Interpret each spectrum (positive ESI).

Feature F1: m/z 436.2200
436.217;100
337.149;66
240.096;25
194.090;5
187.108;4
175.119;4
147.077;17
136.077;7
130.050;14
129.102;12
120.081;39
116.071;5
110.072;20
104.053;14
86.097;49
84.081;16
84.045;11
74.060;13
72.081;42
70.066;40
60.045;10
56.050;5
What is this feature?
Small ions: 147.077 C5H11N2O3+, 136.077 C8H10NO+, 130.050 C5H8NO3+, 120.081 C8H10N+, 116.071 C5H10NO2+, 110.072 C5H8N3+, 86.097 C5H12N+, 84.081 C5H10N+, 84.045 C4H6NO+, 74.060 C3H8NO+, 72.081 C4H10N+, 70.066 C4H8N+, 60.045 C2H6NO+, 56.050 C3H6N+. Often a marker: 120.081 (phenylalanine immonium), 110.072 (histidine immonium), 86.097 (leucine or isoleucine immonium); isomers are possible. No confident formula. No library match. tR 0.7 min.

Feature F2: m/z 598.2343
405.157;6
388.216;6
369.231;7
316.267;6
282.111;6
263.102;28 C13H15N2O4+
235.109;29 C12H15N2O3+
217.099;19
217.080;12 C6H11N5O4+•
171.077;10 C7H11N2O3+
156.078;6 C6H10N3O2+
129.103;8
120.081;100 C8H10N+
110.072;33 C5H8N3+
106.060;6
102.055;23 C4H8NO2+
86.097;11 C5H12N+
84.081;8 C5H10N+
84.045;7 C4H6NO+
74.061;6 C3H8NO+
72.081;7 C4H10N+
70.066;22 C4H8N+
Identity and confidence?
Tentative composition C25H36N5O12+. This scan alone may not settle the call. tR 0.7 min.
Candidates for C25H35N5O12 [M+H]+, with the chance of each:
0.13 CC(O)C(NC(=O)C(CO)NC(=O)C(CCC(=O)O)NC(=O)C(CC(=O)O)NC(=O)C(N)Cc1ccccc1)C(=O)O (in silico)
0.87 none of these

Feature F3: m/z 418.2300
216.099;9 C8H14N3O4+
215.140;6 C10H19N2O3+
201.124;6 C9H17N2O3+
200.140;6 C9H18N3O2+
185.165;17 C10H21N2O+
175.120;15 C6H15N4O2+
173.129;10 C8H17N2O2+
143.118;11 C7H15N2O+
129.103;23
116.071;7 C5H10NO2+
110.071;10 C5H8N3+
102.055;7 C4H8NO2+
101.071;8 C4H9N2O+
90.055;6 C3H8NO2+
87.055;7 C3H7N2O+
86.097;100 C5H12N+
84.081;15 C5H10N+
84.045;12 C4H6NO+
74.060;14 C3H8NO+
72.081;31 C4H10N+
70.066;28 C4H8N+
60.045;10 C2H6NO+
What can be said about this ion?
Tentative composition C17H32N5O7+. This ion alone may not settle the call. tR 0.8 min.

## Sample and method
Organism: Mus musculus
MS platform: Q Exactive
Sample metadata: method: reverse phase C18, positive ESI, Q Exactive; extract: methanol-water (1:1); material: jejunum
Dataset: ABX 3D Mouse Plates 1-16
Accession: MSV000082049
